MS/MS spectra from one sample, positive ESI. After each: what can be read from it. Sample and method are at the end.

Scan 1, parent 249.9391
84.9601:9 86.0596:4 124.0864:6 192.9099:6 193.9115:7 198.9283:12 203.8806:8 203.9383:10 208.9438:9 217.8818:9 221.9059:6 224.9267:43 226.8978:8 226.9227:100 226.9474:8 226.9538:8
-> Reads as inorganic or metal-containing ion. Confidence 0.80. RT = 623 s

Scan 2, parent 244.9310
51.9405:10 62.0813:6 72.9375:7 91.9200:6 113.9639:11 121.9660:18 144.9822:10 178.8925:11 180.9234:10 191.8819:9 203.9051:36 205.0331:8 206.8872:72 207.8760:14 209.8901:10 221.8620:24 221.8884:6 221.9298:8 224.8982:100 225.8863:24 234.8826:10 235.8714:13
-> Reads as inorganic or metal-containing ion. Confidence 0.80. RT = 623 s

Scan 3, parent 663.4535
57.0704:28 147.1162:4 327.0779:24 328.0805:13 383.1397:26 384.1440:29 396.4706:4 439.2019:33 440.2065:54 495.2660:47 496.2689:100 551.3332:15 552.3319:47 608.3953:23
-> Likely Tris(2,4-di-tert-butylphenyl)phosphate, CC(C)(C)c1ccc(OP(=O)(Oc2ccc(C(C)(C)C)cc2C(C)(C)C)Oc2ccc(C(C)(C)C)cc2C(C)(C)C)c(C(C)(C)C)c1 (C42H63O4P, [M+H]+). RT = 502 s

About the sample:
Acquired on: Q Exactive
Study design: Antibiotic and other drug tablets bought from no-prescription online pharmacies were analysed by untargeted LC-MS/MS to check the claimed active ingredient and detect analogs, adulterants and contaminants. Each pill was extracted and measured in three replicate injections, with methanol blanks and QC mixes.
Material: drug tablet or capsule
Treatment: Amoxicillin
Drug class: beta-lactam
Extract: methanol-water (1:1)
Method: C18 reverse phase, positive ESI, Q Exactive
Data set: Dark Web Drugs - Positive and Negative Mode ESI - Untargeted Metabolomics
